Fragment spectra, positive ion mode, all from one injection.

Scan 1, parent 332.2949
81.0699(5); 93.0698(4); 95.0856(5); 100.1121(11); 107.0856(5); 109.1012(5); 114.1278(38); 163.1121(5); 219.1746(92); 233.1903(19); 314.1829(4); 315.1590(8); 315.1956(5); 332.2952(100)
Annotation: C22H38NO+; most likely C22H37NO as [M+H]+. No structure assigned. A better scan would help confirm this. Estimated probability 0.74. tR 9.4 min.
Peaks: 332.2952 = C22H38NO+ precursor; 233.1903 = C16H25O+ (C6H13N lost); 219.1746 = C15H23O+; 163.1121 = C11H15O+; 114.1278 = C7H16N+; 109.1012 = C8H13+; 107.0856 = C8H11+; 100.1121 = C6H14N+; 95.0856 = C7H11+; 93.0698 = C7H9+; 81.0699 = C6H9+

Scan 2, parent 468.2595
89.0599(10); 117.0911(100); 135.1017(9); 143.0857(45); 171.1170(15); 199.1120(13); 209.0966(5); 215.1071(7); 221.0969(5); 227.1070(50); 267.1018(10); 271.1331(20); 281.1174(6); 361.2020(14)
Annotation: C24H38NO8+; most likely C24H34O8 as [M+NH4]+. No structure assigned. Estimated probability 0.81. tR 9.4 min.
Peaks: 361.2020 = C21H29O5+; 227.1070 = C15H15O2+; 221.0969 = C16H13O+; 215.1071 = C14H15O2+; 209.0966 = C15H13O+; 199.1120 = C14H15O+; 171.1170 = C13H15+; 143.0857 = C11H11+; 135.1017 = C6H15O3+; 117.0911 = C6H13O2+; 89.0599 = C4H9O2+

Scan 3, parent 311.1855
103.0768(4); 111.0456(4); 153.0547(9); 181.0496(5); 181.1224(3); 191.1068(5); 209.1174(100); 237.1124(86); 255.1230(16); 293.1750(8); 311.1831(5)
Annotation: C17H27O5+; most likely C17H26O5 as [M+H]+. No structure assigned. Estimated probability 0.83. tR 9.4 min.
Peaks: 311.1831 = C17H27O5+ precursor; 293.1750 = C17H25O4+ (H2O lost); 255.1230 = C13H19O5+ (C4H8 lost); 237.1124 = C13H17O4+ (C4H10O lost); 209.1174 = C12H17O3+; 191.1068 = C12H15O2+; 181.0496 = C9H9O4+; 153.0547 = C8H9O3+

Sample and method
Source given for the study: environmental samples
Instrument: Q Exactive
Study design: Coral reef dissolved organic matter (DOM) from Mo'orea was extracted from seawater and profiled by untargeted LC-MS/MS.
Material: seawater DOM (PPL extract)
Method: Q Exactive LC-MS/MS, PPL extract
Setting: coral reef, Mo'orea
Title: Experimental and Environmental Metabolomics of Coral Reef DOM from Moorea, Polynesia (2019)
